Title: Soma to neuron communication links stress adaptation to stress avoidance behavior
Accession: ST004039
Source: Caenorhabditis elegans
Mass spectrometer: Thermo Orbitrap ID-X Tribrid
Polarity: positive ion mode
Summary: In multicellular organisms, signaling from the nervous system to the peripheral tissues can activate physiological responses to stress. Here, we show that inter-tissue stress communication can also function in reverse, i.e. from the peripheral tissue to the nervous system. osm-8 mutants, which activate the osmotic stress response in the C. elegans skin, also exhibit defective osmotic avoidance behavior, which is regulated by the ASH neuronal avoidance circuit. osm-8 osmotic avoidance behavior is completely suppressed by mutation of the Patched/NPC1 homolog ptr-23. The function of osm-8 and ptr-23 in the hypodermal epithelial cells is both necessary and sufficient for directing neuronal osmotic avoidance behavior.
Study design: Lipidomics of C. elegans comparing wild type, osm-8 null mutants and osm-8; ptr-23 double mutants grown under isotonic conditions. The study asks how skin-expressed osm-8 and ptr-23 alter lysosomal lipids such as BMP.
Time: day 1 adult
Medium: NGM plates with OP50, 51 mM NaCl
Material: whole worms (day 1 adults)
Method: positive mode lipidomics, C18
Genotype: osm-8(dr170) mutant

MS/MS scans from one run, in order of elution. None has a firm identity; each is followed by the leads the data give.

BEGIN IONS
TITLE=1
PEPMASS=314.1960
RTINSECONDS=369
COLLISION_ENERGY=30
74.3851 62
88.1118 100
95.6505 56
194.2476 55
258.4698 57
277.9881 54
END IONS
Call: Best ion formula, uncertain: C16H28NO5+. Another ion of the same compound would help confirm this. Much of the strong signal is not assigned to this ion. The spectrum may be mixed.

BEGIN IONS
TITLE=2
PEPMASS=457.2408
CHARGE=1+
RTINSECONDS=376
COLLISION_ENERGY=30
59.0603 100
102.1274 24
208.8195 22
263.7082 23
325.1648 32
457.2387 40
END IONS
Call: Low-mass fragments fit 102.1274 C6H16N+, 59.0603 C2H7N2+. Formula: undetermined. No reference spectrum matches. The spectrum may be mixed.

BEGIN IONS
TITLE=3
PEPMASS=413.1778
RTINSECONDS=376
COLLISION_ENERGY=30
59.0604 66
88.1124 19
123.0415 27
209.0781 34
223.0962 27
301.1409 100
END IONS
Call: Tentative formulas, best first: C16H25N6O7+ (100% of fragment height). If right, neutral C16H24N6O7, [M+H]+. If C16H25N6O7+: peaks explained: 301.1409 C14H17N6O2+, 223.0962 C12H15O4+, 209.0781 C7H9N6O2+, 88.1124 C5H14N+, 59.0604 C2H7N2+. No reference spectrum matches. The spectrum may be mixed.

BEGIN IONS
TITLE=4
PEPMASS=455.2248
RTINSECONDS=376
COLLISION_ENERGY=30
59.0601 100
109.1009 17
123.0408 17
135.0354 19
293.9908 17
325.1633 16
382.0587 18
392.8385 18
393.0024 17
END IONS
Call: Low-mass fragments fit 109.1009 C8H13+, 59.0601 C2H7N2+. Formula: undetermined. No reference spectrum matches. The spectrum may be mixed.

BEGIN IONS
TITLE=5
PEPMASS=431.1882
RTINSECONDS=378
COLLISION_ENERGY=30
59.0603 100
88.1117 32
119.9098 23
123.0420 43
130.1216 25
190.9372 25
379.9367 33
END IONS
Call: Low-mass fragments fit 88.1117 C5H14N+, 59.0603 C2H7N2+. Formula: undetermined. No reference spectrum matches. The spectrum may be mixed.

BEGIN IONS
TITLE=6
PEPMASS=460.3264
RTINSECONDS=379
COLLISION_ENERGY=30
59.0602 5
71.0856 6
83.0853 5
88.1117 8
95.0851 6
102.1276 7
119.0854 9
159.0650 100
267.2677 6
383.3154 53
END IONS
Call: Tentative formulas, best first: C24H46NO7+ (85% of fragment height). If C24H46NO7+: peaks explained: 383.3154 C23H43O4+, 267.2677 C18H35O+, 159.0650 C7H11O4+, 119.0854 C9H11+, 102.1276 C6H16N+, 95.0851 C7H11+, 88.1117 C5H14N+, 83.0853 C6H11+, 71.0856 C5H11+. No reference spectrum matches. The spectrum may be mixed.

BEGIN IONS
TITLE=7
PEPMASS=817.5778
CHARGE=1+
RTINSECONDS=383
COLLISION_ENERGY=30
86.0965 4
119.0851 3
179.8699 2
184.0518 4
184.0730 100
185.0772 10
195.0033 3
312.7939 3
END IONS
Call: Probably PC 36:3;O2, C44H82NO10P, as [M+H]+. What was isolated is the M+1 isotope of that ion. Estimated probability 0.70.

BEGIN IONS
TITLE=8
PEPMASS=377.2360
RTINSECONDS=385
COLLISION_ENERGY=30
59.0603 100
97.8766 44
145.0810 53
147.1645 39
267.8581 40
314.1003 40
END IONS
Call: Best ion formula, uncertain: C18H34NO7+. What was isolated is the M+1 isotope of that ion. The spectrum may be mixed.

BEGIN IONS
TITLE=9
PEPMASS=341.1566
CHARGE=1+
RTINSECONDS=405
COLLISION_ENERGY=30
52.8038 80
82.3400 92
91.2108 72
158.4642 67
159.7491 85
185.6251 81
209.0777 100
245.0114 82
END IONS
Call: Best ion formula, uncertain: C15H26NaO7+. Another ion of the same compound would help confirm this. Much of the strong signal is not assigned to this ion. The spectrum may be mixed.

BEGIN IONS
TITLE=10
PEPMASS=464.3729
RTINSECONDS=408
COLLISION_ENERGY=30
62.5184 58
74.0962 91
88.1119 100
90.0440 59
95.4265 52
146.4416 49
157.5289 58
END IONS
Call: Best ion formula, uncertain: C28H50NO4+. A better scan would help confirm this. Much of the strong signal is not assigned to this ion. The spectrum may be mixed.

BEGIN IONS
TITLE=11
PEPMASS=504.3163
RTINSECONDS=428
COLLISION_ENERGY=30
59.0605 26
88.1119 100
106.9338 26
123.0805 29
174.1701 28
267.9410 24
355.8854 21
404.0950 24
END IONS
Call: Low-mass fragments fit 123.0805 C8H11O+, 88.1119 C5H14N+, 59.0605 C2H7N2+. Formula: undetermined. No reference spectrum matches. The spectrum may be mixed.

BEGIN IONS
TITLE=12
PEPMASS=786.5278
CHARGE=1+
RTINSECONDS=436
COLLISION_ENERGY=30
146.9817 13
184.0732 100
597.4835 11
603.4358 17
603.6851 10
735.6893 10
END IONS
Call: Best ion formula, uncertain: C42H77NO10P+. Estimated probability 0.75.
Assigned peaks: 603.4358: C33H64O7P+; 597.4835: C32H70O7P+; 184.0732: C5H15NO4P+

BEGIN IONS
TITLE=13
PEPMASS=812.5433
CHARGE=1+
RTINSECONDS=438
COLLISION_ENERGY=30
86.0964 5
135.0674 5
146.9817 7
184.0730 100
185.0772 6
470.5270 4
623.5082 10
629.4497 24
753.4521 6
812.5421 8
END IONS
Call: Best ion formula, uncertain: C44H79NO10P+. Likely class: Glycerophospholipids. Estimated probability 0.70. The spectrum may be mixed.
Assigned peaks: 812.5421: C44H79NO10P+ (precursor); 184.0730: C5H15NO4P+; 86.0964: C5H12N+

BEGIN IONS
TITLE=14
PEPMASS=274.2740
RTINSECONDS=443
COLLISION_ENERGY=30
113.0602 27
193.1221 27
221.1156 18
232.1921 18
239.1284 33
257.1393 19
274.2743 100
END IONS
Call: Best ion formula, uncertain: C16H36NO2+. The spectrum may be mixed.

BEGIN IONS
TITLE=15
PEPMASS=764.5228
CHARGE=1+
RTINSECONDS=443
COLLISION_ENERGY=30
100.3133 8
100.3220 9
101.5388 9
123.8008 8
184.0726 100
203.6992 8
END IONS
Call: C43H75NO8P+; most likely C43H74NO8P as [M+H]+. No structure assigned. Likely class: Glycerophospholipids. A better scan would help confirm this. Estimated probability 0.71.
Assigned peaks: 184.0726: C5H15NO4P+

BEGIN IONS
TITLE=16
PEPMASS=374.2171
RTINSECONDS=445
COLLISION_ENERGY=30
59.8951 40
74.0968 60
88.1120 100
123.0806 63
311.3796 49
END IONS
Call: Best ion formula, uncertain: C18H32NO7+. Estimated probability 0.54. The spectrum may be mixed.
Assigned peaks: 123.0806: C8H11O+; 88.1120: C5H14N+; 74.0968: C4H12N+

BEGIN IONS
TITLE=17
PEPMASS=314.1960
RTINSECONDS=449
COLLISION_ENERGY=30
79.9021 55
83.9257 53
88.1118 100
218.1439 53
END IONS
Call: Best ion formula, uncertain: C16H28NO5+. Another ion of the same compound would help confirm this. Much of the strong signal is not assigned to this ion.

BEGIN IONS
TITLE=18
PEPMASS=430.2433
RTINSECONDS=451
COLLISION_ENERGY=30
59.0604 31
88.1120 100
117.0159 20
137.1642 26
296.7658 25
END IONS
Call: Low-mass fragments fit 88.1120 C5H14N+, 59.0604 C2H7N2+. Formula: undetermined. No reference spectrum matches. The spectrum may be mixed.

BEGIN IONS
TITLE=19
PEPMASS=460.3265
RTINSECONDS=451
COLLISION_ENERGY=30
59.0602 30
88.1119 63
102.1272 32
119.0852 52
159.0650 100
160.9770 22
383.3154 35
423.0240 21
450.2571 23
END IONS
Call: Tentative formulas, best first: C24H46NO7+ (65% of fragment height). If C24H46NO7+: assigned ions: 383.3154 C23H43O4+, 159.0650 C7H11O4+, 119.0852 C9H11+. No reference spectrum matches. The spectrum may be mixed.

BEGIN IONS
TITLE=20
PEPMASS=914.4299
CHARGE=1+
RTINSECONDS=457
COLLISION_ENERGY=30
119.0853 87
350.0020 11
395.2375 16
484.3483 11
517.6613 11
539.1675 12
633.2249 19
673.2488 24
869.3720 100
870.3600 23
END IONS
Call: Neutral losses: C2H7N to 869.3720. Low-mass fragments fit 119.0853 C9H11+. Formula: undetermined. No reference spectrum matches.

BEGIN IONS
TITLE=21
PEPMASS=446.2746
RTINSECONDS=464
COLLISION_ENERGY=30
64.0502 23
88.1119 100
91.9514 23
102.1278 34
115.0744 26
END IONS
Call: Low-mass fragments fit 102.1278 C6H16N+, 88.1119 C5H14N+. Formula: undetermined. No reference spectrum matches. The spectrum may be mixed.

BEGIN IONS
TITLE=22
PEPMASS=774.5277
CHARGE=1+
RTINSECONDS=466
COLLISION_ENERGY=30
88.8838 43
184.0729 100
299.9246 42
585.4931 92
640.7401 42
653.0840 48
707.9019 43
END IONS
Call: Best ion formula, uncertain: C41H77NO10P+. Much of the strong signal is not assigned to this ion.

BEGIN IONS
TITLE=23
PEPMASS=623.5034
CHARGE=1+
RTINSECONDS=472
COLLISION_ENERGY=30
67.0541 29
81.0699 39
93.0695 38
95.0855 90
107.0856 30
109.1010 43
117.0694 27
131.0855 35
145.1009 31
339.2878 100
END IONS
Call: Best ion formula, uncertain: C41H67O4+. Estimated probability 0.86.
Assigned peaks: 339.2878: C21H39O3+; 145.1009: C11H13+; 131.0855: C10H11+; 117.0694: C9H9+; 109.1010: C8H13+; 107.0856: C8H11+; 95.0855: C7H11+; 93.0695: C7H9+; 81.0699: C6H9+; 67.0541: C5H7+

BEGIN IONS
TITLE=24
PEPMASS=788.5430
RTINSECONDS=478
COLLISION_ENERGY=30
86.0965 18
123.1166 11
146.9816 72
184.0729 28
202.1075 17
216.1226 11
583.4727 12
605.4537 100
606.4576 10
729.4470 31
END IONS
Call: A weak lead: PS 36:2, C42H78NO10P, [M+H]+. Estimated probability 0.67. The spectrum may be mixed.
Assigned peaks: 216.1226: C10H18NO4+; 202.1075: C9H16NO4+; 184.0729: C5H15NO4P+; 123.1166: C9H15+; 86.0965: C5H12N+

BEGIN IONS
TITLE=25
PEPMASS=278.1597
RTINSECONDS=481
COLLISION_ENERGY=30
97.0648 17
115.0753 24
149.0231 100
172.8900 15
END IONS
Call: Best ion formula, uncertain: C12H24NO6+. The call may need more than this one scan. Estimated probability 0.74.
Assigned peaks: 149.0231: C8H5O3+; 115.0753: C6H11O2+; 97.0648: C6H9O+

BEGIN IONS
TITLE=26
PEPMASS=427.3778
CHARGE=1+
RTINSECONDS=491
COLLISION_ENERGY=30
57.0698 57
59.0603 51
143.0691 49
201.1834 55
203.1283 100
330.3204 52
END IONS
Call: Best ion formula, uncertain: C26H51O4+. Estimated probability 0.58. The spectrum may be mixed.
Candidates for C26H50O4 [M+H]+, with the chance of each: 0.25 Dioctyl sebacate, CCCCCCCCOC(=O)CCCCCCCCC(=O)OCCCCCCCC; 0.75 other
Assigned peaks: 203.1283: C10H19O4+; 143.0691: C7H11O3+; 57.0698: C4H9+

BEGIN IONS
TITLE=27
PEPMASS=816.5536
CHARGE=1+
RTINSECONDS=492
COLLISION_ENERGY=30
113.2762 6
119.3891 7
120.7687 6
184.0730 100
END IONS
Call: Best ion formula, uncertain: C47H79NO8P+.
Assigned peaks: 184.0730: C5H15NO4P+

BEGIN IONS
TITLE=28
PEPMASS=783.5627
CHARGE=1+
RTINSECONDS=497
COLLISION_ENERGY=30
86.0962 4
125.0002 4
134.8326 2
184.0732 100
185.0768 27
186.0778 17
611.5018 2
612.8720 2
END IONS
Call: Best ion formula, uncertain: C43H80N2O8P+.
Assigned peaks: 184.0732: C5H15NO4P+; 86.0962: C5H12N+

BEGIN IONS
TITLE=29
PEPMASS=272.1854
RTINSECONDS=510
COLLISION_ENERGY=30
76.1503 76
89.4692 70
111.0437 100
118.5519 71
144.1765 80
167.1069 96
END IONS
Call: Best ion formula, uncertain: C14H26NO4+. Much of the strong signal is not assigned to this ion. The spectrum may be mixed.

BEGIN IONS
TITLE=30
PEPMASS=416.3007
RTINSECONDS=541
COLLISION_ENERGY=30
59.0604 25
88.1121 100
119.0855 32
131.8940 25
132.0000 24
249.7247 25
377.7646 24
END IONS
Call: Low-mass fragments fit 119.0855 C9H11+, 88.1121 C5H14N+, 59.0604 C2H7N2+. Tentative formulas, best first: C22H42NO6+ (39% of fragment height). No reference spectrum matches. The spectrum may be mixed.

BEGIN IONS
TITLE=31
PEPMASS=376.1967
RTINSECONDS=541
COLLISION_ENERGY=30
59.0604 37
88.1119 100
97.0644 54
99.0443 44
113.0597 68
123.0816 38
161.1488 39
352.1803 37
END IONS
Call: Best ion formula, uncertain: C17H30NO8+. Estimated probability 0.57. The spectrum may be mixed.
Assigned peaks: 113.0597: C6H9O2+; 99.0443: C5H7O2+; 97.0644: C6H9O+; 88.1119: C5H14N+

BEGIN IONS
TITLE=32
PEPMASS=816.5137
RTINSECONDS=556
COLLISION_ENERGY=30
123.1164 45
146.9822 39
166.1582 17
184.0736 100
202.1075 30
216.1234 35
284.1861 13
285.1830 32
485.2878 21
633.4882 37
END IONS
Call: Low-mass fragments fit 123.1164 C9H15+. Formula: undetermined. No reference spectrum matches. The spectrum may be mixed.

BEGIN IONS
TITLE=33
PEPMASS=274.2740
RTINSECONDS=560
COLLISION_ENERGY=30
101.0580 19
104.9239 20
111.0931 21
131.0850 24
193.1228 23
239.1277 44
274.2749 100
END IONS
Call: Best ion formula, uncertain: C16H36NO2+. Much of the strong signal is not assigned to this ion. The spectrum may be mixed.

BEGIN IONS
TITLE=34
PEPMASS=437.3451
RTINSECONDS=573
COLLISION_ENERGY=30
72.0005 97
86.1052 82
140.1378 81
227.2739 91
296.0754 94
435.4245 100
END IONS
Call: Best ion formula, uncertain: C26H46NO4+. What was isolated is the M+1 isotope of that ion.
